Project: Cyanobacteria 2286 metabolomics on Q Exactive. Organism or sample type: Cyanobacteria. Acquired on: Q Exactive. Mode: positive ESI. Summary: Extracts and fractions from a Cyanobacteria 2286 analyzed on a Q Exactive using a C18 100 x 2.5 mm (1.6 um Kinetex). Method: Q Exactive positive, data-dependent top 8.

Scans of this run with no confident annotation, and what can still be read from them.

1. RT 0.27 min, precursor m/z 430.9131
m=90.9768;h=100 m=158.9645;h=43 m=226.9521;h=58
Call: Likely inorganic or metal-containing ion. Estimated probability 0.80.

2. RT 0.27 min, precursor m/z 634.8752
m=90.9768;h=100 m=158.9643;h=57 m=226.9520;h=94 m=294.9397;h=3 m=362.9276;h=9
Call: Likely inorganic or metal-containing ion. Estimated probability 0.80.

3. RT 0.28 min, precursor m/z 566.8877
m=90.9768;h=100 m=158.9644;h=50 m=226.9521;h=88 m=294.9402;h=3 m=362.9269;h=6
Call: Likely inorganic or metal-containing ion. Estimated probability 0.80.

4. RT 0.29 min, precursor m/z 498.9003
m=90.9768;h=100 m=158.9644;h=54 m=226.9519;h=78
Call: Probably not a sample metabolite as such: salt cluster ion, C7H3O10F6Na6+. Estimated probability 0.96.

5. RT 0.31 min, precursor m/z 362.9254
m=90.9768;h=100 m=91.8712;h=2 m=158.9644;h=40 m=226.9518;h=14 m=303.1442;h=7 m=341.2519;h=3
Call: Probably not a sample metabolite as such: salt cluster ion, C5H5O10Na6+. Estimated probability 0.94.

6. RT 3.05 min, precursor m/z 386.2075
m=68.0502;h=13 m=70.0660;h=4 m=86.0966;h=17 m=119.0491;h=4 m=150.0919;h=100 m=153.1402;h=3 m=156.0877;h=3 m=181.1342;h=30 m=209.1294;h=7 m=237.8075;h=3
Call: C21H28N3O4+; most likely C21H27N3O4 as [M+H]+. No structure assigned. Class: Carboxylic acids and derivatives. Estimated probability 0.87.
Fragment ions: 209.1294 C11H17N2O2+ (C10H11NO2 lost); 181.1342 C10H17N2O+; 150.0919 C9H12NO+; 86.0966 C5H12N+; 68.0502 C4H6N+

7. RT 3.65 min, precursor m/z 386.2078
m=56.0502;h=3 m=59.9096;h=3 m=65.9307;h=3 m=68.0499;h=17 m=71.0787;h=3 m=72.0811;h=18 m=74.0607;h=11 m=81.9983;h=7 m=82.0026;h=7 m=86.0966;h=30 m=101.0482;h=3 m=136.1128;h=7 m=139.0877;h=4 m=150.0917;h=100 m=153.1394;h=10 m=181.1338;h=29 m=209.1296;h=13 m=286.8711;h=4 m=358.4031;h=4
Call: C21H28N3O4+; most likely C21H27N3O4 as [M+H]+. No structure assigned. Class: Carboxylic acids and derivatives. Estimated probability 0.84.
Fragment ions: 209.1296 C11H17N2O2+ (C10H11NO2 lost); 181.1338 C10H17N2O+; 153.1394 C9H17N2+; 150.0917 C9H12NO+; 136.1128 C9H14N+; 86.0966 C5H12N+; 74.0607 C3H8NO+; 72.0811 C4H10N+; 68.0499 C4H6N+

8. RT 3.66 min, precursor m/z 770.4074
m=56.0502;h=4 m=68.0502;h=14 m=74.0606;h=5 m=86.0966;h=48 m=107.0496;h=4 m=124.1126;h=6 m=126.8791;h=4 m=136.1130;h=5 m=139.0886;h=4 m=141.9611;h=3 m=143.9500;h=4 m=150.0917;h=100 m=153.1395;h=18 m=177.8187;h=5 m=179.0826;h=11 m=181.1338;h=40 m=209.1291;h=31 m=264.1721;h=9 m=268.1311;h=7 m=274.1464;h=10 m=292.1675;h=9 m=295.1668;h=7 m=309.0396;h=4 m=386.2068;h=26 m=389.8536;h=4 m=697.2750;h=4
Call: Low-mass fragments fit 153.1395 C9H17N2+, 124.1126 C8H14N+, 86.0966 C5H12N+, 68.0502 C4H6N+. No confident formula. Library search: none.

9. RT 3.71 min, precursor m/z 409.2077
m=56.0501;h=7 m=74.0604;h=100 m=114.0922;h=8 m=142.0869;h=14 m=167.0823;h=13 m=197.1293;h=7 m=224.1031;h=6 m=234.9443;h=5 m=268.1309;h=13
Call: Low-mass fragments fit 142.0869 C7H12NO2+, 114.0922 C6H12NO+, 74.0604 C3H8NO+, 56.0501 C3H6N+. No confident formula. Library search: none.

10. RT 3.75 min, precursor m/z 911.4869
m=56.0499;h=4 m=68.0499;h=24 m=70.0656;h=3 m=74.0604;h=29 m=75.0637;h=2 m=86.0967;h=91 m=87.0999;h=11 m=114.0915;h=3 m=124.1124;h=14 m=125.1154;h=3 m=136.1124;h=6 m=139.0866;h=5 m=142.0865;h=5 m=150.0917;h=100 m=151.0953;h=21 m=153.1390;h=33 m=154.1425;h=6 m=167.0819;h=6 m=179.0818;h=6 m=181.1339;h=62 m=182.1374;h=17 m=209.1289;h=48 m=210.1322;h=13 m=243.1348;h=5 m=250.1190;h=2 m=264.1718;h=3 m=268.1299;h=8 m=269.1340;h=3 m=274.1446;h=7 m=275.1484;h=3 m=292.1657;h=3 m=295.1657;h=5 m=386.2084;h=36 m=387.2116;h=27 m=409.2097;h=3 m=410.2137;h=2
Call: Low-mass fragments fit 153.1390 C9H17N2+, 136.1124 C9H14N+, 124.1124 C8H14N+, 86.0967 C5H12N+, 74.0604 C3H8NO+, 68.0499 C4H6N+. No confident formula. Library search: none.

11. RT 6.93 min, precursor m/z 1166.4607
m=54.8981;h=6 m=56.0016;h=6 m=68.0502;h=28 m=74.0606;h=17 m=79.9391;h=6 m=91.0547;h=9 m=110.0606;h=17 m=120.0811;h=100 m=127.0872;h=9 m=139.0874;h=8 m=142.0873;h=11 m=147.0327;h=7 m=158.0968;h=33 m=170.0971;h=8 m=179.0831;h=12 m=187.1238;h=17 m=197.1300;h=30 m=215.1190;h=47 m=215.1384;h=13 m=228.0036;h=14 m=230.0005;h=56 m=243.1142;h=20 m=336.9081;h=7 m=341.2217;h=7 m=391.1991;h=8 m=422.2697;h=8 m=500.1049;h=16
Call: Low-mass fragments fit 170.0971 C12H12N+, 158.0968 C11H12N+, 142.0873 C7H12NO2+, 139.0874 C7H11N2O+, 127.0872 C6H11N2O+, 120.0811 C8H10N+, 110.0606 C6H8NO+, 91.0547 C7H7+, 74.0606 C3H8NO+, 68.0502 C4H6N+. No confident formula. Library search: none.

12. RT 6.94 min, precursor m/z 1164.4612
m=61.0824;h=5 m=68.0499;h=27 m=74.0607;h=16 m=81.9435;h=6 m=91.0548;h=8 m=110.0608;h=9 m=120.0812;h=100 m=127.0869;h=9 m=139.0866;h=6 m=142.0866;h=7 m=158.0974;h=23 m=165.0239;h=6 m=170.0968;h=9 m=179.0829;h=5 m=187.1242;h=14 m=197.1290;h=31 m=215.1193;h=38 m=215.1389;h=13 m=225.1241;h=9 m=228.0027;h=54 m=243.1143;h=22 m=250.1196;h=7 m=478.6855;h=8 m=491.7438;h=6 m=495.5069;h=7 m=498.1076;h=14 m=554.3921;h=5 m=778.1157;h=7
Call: Low-mass fragments fit 170.0968 C12H12N+, 158.0974 C11H12N+, 120.0812 C8H10N+, 110.0608 C6H8NO+, 91.0548 C7H7+, 74.0607 C3H8NO+, 68.0499 C4H6N+. No confident formula. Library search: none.

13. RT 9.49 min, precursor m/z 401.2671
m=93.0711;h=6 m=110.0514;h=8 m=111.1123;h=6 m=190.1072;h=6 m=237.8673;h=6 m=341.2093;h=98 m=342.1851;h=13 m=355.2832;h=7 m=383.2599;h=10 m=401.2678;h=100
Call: Tentative composition C23H38NaO4+. Estimated probability 0.74.
Fragment ions: 401.2678 C23H38NaO4+ (precursor); 341.2093 C20H30NaO3+ (C3H8O lost)
Candidates for C23H38O4 [M+Na]+, with the chance of each: CCCCCCC=CC1CCC(=O)C1CC=CCCC(OCCC)C(=O)O (12%); none of these (88%)

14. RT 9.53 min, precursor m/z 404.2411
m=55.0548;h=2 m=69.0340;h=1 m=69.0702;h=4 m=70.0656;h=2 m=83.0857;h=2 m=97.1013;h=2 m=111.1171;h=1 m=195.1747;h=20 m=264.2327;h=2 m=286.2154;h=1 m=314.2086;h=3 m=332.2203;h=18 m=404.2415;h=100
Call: Tentative composition C21H35NNaO5+. Estimated probability 0.61.
Fragment ions: 404.2415 C21H35NNaO5+ (precursor); 332.2203 C18H31NNaO3+ (C3H4O2 lost); 314.2086 C18H29NNaO2+ (C3H6O3 lost); 264.2327 C17H30NO+ (C4H5NaO4 lost); 195.1747 C13H23O+; 97.1013 C7H13+; 83.0857 C6H11+; 70.0656 C4H8N+; 69.0702 C5H9+; 69.0340 C4H5O+; 55.0548 C4H7+

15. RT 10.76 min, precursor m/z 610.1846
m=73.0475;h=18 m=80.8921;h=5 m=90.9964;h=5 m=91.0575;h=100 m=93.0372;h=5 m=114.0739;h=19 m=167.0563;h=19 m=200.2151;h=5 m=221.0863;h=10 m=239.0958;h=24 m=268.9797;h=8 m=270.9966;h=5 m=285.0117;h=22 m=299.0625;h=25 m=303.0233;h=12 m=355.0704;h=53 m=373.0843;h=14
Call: Likely siloxane background ion. Estimated probability 0.95.

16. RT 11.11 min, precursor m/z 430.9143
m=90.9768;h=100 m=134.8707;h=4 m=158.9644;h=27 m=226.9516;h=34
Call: Probably not a sample metabolite as such: salt cluster ion, C6H6O12Na7+. Estimated probability 0.84.
